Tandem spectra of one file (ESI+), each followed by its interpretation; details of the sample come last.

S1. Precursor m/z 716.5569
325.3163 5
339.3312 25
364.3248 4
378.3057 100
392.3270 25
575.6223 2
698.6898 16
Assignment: Ion C40H79NO7P+, likely [M+H]+ of C40H78NO7P; structure open. Class: Glycerophospholipids. A better scan would help confirm this. Eluted at 3632 s.
Peaks:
- m/z 392.3270 C21H47NO3P+

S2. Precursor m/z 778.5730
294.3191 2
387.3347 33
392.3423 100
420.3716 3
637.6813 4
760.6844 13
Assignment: Tentative composition C45H81NO7P+. A better scan would help confirm this. Eluted at 3643 s.

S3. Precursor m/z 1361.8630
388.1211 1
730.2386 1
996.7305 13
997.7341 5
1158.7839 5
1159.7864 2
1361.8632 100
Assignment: Ion C68H126N2NaO23+, likely [M+Na]+ of C68H126N2O23; structure open. Eluted at 3660 s.
Peaks:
- m/z 1361.8632 C68H126N2NaO23+ precursor
- m/z 1158.7839 C60H113NNaO18+
- m/z 388.1211 C14H23NNaO10+
Ranked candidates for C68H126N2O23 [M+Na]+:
- Gb4Cer d18:1/24:0, CCCCCCCCCCCCCC=CC(O)C(COC1OC(CO)C(OC2OC(CO)C(OC3OC(CO)C(O)C(OC4OC(CO)C(O)C(O)C4NC(C)=O)C3O)C(O)C2O)C(O)C1O)NC(=O)CCCCCCCCCCCCCCCCCCCCCCC: 12%
- other: 88%

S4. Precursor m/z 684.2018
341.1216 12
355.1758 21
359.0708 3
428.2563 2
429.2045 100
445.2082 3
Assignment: Likely siloxane background ion. A better scan would help confirm this. Eluted at 3694 s.

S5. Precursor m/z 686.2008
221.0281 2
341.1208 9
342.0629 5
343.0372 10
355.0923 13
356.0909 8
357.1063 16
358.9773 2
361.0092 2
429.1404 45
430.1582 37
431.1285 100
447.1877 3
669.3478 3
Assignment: Likely siloxane background ion. A better scan would help confirm this. Eluted at 3694 s.

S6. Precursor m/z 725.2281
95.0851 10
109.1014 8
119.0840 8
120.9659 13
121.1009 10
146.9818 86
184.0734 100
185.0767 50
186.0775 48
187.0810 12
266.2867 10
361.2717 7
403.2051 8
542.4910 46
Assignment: Low-mass fragments fit 121.1009 C9H13+, 109.1014 C8H13+, 95.0851 C7H11+. Eluted at 3697 s.

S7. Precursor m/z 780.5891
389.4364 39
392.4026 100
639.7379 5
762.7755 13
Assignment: Probably PE 40:3, C45H84NO8P, as [M+H-H2O]+. Eluted at 3700 s.

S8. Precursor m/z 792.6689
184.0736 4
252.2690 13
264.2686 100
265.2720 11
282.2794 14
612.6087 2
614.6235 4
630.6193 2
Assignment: Tentatively the lipid HexCer 42:2;O2 (C48H91NO8, [M+H-H2O]+). Eluted at 3703 s.
Peaks:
- m/z 614.6235 C42H80NO+
- m/z 282.2794 C18H36NO+
- m/z 264.2686 C18H34N+
- m/z 252.2690 C17H34N+

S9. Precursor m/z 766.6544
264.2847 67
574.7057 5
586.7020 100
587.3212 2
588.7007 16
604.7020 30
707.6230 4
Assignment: The ion is C46H88NO7+. A better scan would help confirm this. Much of the strong signal is not assigned to this ion. Eluted at 3706 s.

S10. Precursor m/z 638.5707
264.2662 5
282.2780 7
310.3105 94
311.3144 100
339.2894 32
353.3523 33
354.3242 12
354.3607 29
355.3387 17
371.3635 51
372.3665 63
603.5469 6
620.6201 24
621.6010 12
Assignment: Tentative composition C39H76NO5+. Eluted at 3719 s.

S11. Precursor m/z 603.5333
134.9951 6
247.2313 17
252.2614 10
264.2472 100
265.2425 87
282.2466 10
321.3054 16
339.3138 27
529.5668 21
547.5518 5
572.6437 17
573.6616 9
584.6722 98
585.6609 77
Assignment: The ion is C39H71O4+. A better scan would help confirm this. Much of the strong signal is not assigned to this ion. Eluted at 3721 s.

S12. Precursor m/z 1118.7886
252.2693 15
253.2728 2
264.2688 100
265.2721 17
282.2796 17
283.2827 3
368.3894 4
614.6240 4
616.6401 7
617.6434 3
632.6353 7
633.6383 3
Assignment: [M+H-H2O]+ of C60H113NO18; a weak lead is CCCCCCCCCCCCCC=CC(O)C(COC1OC(CO)C(OC2OC(CO)C(OC3OC(CO)C(O)C(O)C3O)C(O)C2O)C(O)C1O)NC(=O)CCCCCCCCCCCCCCCCCCCCCCC or something close to it. Eluted at 3721 s.
Peaks:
- m/z 632.6353 C42H82NO2+
- m/z 616.6401 C42H82NO+
- m/z 282.2796 C18H36NO+
- m/z 264.2688 C18H34N+
- m/z 252.2693 C17H34N+
Ranked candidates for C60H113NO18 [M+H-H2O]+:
- CCCCCCCCCCCCCC=CC(O)C(COC1OC(CO)C(OC2OC(CO)C(OC3OC(CO)C(O)C(O)C3O)C(O)C2O)C(O)C1O)NC(=O)CCCCCCCCCCCCCCCCCCCCCCC: 25%
- CCCCCCCCCCCCCC=CC(O)C(COC1OC(CO)C(O)C(OC2OC(CO)C(O)C(O)C2O)C1OC1OC(CO)C(O)C(O)C1O)NC(=O)CCCCCCCCCCCCCCCCCCCCCCC: 7%
- CCCCCCCCCCCCCC=CC(O)C(COC1OC(COC2OC(CO)C(OC3OC(CO)C(O)C(O)C3O)C(O)C2O)C(O)C(O)C1O)NC(=O)CCCCCCCCCCCCCCCCCCCCCCC: 6%
- iGb3Cer d18:1/24:0, CCCCCCCCCCCCCC=CC(O)C(COC1OC(CO)C(OC2OC(CO)C(O)C(OC3OC(CO)C(O)C(O)C3O)C2O)C(O)C1O)NC(=O)CCCCCCCCCCCCCCCCCCCCCCC: 6%
- other: 56%

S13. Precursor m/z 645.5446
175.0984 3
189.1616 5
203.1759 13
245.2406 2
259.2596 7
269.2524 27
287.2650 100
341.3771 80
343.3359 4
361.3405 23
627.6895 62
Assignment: The ion is C41H73O5+. A better scan would help confirm this. Much of the strong signal is not assigned to this ion. Eluted at 3731 s.

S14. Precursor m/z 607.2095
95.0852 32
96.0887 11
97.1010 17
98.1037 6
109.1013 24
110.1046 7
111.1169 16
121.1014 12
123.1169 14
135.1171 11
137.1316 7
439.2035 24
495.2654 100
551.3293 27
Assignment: Low-mass fragments fit 137.1316 C10H17+, 135.1171 C10H15+, 123.1169 C9H15+, 121.1014 C9H13+, 111.1169 C8H15+, 109.1013 C8H13+, 97.1010 C7H13+, 95.0852 C7H11+. Eluted at 3734 s.

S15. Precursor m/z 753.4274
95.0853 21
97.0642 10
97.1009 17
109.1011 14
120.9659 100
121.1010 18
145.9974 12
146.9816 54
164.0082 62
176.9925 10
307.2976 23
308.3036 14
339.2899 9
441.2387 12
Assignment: Low-mass fragments fit 121.1010 C9H13+, 109.1011 C8H13+, 97.1009 C7H13+, 95.0853 C7H11+. Eluted at 3751 s.

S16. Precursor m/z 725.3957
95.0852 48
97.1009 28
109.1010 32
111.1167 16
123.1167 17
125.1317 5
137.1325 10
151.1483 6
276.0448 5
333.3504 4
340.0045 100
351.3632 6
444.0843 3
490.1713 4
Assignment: Low-mass fragments fit 151.1483 C11H19+, 137.1325 C10H17+, 125.1317 C9H17+, 123.1167 C9H15+, 111.1167 C8H15+, 109.1010 C8H13+, 97.1009 C7H13+, 95.0852 C7H11+. Eluted at 3755 s.

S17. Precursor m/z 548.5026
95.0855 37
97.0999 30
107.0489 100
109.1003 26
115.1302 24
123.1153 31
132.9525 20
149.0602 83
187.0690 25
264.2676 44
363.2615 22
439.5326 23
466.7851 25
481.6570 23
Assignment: Tentative composition C35H66NO3+. A better scan would help confirm this. Eluted at 3764 s.
Peaks:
- m/z 264.2676 C18H34N+
- m/z 149.0602 C9H9O2+
- m/z 109.1003 C8H13+
- m/z 107.0489 C7H7O+
- m/z 95.0855 C7H11+

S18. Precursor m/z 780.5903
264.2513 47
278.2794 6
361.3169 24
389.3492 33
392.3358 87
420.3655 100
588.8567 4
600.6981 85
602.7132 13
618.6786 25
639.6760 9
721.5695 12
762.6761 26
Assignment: Tentative composition C45H83NO7P+. Eluted at 3766 s.

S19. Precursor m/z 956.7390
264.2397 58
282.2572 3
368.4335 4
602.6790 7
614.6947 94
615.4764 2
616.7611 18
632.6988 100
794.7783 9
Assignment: The ion is C54H102NO12+. A better scan would help confirm this. Eluted at 3774 s.

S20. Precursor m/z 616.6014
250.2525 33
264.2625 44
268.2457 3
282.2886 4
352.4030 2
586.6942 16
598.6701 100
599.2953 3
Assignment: Tentative composition C41H78NO2+. Much of the strong signal is not assigned to this ion. Eluted at 3792 s.

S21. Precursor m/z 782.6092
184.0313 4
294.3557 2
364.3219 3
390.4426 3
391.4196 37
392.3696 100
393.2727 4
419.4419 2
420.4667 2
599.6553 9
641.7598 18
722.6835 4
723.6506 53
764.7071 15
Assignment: Tentative composition C45H85NO7P+. A better scan would help confirm this. Much of the strong signal is not assigned to this ion. Eluted at 3795 s.

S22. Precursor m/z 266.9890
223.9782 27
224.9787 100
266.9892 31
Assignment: Likely inorganic or metal-containing ion. Eluted at 3795 s.

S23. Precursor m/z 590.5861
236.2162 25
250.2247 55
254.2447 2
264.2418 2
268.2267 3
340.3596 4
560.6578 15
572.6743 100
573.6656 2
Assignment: The ion is C39H76NO2+. A better scan would help confirm this. Much of the strong signal is not assigned to this ion. Eluted at 3802 s.

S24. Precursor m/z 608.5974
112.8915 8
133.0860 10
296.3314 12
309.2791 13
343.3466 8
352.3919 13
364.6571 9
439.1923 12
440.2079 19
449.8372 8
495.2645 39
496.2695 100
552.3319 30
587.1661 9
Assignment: Tentative composition C39H78NO3+. Eluted at 3805 s.

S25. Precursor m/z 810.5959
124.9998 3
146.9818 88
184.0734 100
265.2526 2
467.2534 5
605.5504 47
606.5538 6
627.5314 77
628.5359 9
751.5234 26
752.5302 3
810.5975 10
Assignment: Ion C46H85NO8P+, likely [M+H]+ of C46H84NO8P; structure open. A better scan would help confirm this. Eluted at 3815 s.
Peaks:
- m/z 810.5975 C46H85NO8P+ precursor
- m/z 751.5234 C43H76O8P+
- m/z 627.5314 C41H71O4+
- m/z 605.5504 C39H73O4+
- m/z 467.2534 C25H40O6P+
- m/z 184.0734 C5H15NO4P+

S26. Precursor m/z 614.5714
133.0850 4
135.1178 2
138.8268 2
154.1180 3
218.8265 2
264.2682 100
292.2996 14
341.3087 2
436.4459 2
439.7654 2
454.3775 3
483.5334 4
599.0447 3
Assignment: The ion is C37H76NO5+. A better scan would help confirm this. Eluted at 3818 s.
Peaks:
- m/z 292.2996 C20H38N+
- m/z 264.2682 C18H34N+

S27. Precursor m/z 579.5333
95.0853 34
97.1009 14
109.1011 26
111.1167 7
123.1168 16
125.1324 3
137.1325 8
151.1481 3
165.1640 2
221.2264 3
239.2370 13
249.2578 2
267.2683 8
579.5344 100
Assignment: Tentative composition C37H71O4+. Eluted at 3824 s.
Peaks:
- m/z 579.5344 C37H71O4+ precursor
- m/z 267.2683 C18H35O+
- m/z 249.2578 C18H33+
- m/z 239.2370 C16H31O+
- m/z 221.2264 C16H29+
- m/z 165.1640 C12H21+
- m/z 151.1481 C11H19+
- m/z 137.1325 C10H17+
- m/z 125.1324 C9H17+
- m/z 123.1168 C9H15+
- m/z 111.1167 C8H15+
- m/z 109.1011 C8H13+
- m/z 97.1009 C7H13+
- m/z 95.0853 C7H11+

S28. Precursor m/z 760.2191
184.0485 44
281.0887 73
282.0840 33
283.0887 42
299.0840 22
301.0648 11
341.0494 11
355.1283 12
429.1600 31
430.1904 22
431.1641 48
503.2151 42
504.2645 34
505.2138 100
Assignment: Likely siloxane background ion. A better scan would help confirm this. Eluted at 3829 s.

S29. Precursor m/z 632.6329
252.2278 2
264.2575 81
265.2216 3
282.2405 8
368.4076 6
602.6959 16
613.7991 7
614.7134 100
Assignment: Likely inorganic or metal-containing ion. Eluted at 3830 s.

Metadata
Source: Homo sapiens
Instrument: LTQ Orbitrap Velos
Material: primary lung fibroblasts
Time: 24 h
Treatment: mock infection (no virus)
Method: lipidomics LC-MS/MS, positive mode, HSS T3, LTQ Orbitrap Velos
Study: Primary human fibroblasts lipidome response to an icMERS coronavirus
